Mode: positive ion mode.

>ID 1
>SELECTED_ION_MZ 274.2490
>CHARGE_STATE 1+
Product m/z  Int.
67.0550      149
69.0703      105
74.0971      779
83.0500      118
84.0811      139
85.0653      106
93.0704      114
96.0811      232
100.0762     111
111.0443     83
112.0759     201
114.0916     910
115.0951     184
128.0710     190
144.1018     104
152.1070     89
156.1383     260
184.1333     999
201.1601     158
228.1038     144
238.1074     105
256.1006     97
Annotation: Small ions: 114.0916 C6H12NO+, 100.0762 C5H10NO+, 96.0811 C6H10N+, 85.0653 C5H9O+, 84.0811 C5H10N+, 74.0971 C4H12N+, 69.0703 C5H9+. Ranked ion formulas (unconfirmed): C14H32N3O2+ 0.09. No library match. RT 174 s.

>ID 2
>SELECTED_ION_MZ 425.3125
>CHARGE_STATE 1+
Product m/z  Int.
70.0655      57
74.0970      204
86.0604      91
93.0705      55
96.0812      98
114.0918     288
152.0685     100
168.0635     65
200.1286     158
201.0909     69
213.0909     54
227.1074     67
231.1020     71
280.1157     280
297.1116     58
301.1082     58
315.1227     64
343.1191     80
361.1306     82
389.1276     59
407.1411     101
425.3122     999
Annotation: Small ions: 114.0918 C6H12NO+, 96.0812 C6H10N+, 93.0705 C7H9+, 86.0604 C4H8NO+, 74.0970 C4H12N+, 70.0655 C4H8N+. No confident formula. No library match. RT 173 s.

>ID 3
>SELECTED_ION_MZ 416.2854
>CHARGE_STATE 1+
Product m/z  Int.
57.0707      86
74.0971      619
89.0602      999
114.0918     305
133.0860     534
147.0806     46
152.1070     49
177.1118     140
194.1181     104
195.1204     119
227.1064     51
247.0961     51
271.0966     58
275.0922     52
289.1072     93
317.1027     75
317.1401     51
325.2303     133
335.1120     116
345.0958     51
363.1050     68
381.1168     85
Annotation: Best ion formula, uncertain: C18H42NO9+. (p = 0.58). RT 170 s.
Peak assignments: m/z 194.1181 C11H16NO2+; m/z 177.1118 C8H17O4+; m/z 152.1070 C9H14NO+; m/z 147.0806 C10H11O+; m/z 133.0860 C6H13O3+; m/z 89.0602 C4H9O2+; m/z 57.0707 C4H9+

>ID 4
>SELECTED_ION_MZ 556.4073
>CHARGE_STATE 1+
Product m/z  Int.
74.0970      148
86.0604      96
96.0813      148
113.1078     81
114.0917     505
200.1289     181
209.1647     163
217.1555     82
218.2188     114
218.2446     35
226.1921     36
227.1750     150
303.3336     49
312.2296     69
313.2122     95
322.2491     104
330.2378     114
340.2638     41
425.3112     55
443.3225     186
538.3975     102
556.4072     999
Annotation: Losses from the precursor: H2O to 538.3975. Small ions: 114.0917 C6H12NO+, 113.1078 C6H13N2+, 96.0813 C6H10N+, 86.0604 C4H8NO+, 74.0970 C4H12N+. No confident formula. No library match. RT 173 s.

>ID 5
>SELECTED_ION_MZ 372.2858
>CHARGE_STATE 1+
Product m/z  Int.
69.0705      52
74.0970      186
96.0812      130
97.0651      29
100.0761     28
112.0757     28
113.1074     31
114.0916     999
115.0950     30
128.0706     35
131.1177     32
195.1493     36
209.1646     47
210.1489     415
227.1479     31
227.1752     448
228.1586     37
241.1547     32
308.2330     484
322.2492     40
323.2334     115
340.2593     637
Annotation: C19H38N3O4+; most likely C19H37N3O4 as [M+H]+. No structure assigned. (p = 0.86). RT 174 s.
Peak assignments: m/z 323.2334 C18H31N2O3+ (CH7NO lost); m/z 227.1752 C12H23N2O2+; m/z 210.1489 C12H20NO2+; m/z 209.1646 C12H21N2O+; m/z 114.0916 C6H12NO+; m/z 96.0812 C6H10N+; m/z 74.0970 C4H12N+; m/z 69.0705 C5H9+

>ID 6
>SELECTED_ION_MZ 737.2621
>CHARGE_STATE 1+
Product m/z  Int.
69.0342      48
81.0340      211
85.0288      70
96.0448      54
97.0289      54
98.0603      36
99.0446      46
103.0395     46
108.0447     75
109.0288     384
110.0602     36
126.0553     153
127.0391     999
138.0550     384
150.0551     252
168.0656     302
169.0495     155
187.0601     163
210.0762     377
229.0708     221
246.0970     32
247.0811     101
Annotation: Small ions: 168.0656 C8H10NO3+, 150.0551 C8H8NO2+, 138.0550 C7H8NO2+, 127.0391 C6H7O3+, 126.0553 C6H8NO2+, 109.0288 C6H5O2+, 108.0447 C6H6NO+, 97.0289 C5H5O2+, 96.0448 C5H6NO+, 85.0288 C4H5O2+, 81.0340 C5H5O+. No confident formula. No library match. RT 172 s.

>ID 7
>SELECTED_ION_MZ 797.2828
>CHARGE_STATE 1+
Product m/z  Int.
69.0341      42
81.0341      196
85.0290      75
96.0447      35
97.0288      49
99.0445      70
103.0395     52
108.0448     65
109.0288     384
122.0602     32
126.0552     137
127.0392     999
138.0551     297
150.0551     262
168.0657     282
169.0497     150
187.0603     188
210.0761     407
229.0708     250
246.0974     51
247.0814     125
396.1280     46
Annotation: Best ion formula, uncertain: C32H49N2O21+. (p = 0.55). RT 171 s.
Peak assignments: m/z 247.0814 C10H15O7+; m/z 246.0974 C10H16NO6+; m/z 229.0708 C10H13O6+; m/z 210.0761 C10H12NO4+; m/z 187.0603 C8H11O5+; m/z 169.0497 C8H9O4+; m/z 168.0657 C8H10NO3+; m/z 150.0551 C8H8NO2+; m/z 138.0551 C7H8NO2+; m/z 127.0392 C6H7O3+; m/z 126.0552 C6H8NO2+; m/z 109.0288 C6H5O2+; m/z 108.0448 C6H6NO+; m/z 103.0395 C4H7O3+; m/z 99.0445 C5H7O2+; m/z 97.0288 C5H5O2+; m/z 85.0290 C4H5O2+; m/z 81.0341 C5H5O+; m/z 69.0341 C4H5O+

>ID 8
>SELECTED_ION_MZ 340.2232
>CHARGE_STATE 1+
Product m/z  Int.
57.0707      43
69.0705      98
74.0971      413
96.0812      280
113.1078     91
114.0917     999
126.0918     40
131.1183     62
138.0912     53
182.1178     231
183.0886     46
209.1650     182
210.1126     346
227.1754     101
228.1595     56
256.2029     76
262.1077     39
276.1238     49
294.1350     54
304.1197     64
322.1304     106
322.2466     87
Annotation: [M+H]+ of C17H29N3O4; a weak lead is 6-[6-[[(Z)-4-oxopent-2-enoyl]amino]hexanoylamino]hexanamide, CC(=O)C=CC(=O)NCCCCCC(=O)NCCCCCC(N)=O or something close to it. (p = 0.51). RT 170 s.
Peak assignments: m/z 256.2029 C13H26N3O2+ (C4H4O2 lost); m/z 228.1595 C12H22NO3+; m/z 227.1754 C12H23N2O2+; m/z 210.1126 C11H16NO3+; m/z 209.1650 C12H21N2O+; m/z 182.1178 C10H16NO2+; m/z 138.0912 C8H12NO+; m/z 131.1183 C6H15N2O+; m/z 114.0917 C6H12NO+; m/z 113.1078 C6H13N2+; m/z 96.0812 C6H10N+; m/z 74.0971 C4H12N+; m/z 69.0705 C5H9+; m/z 57.0707 C4H9+
Ranked candidates for C17H29N3O4 [M+H]+: 6-[6-[[(Z)-4-oxopent-2-enoyl]amino]hexanoylamino]hexanamide, CC(=O)C=CC(=O)NCCCCCC(=O)NCCCCCC(N)=O 0.39; not listed 0.61

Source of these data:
Source given for the study: environmental samples
Mass spectrometer: Q Exactive
Method: LC-MS/MS positive mode, Q Exactive
Setting: shipboard incubation experiment
Material: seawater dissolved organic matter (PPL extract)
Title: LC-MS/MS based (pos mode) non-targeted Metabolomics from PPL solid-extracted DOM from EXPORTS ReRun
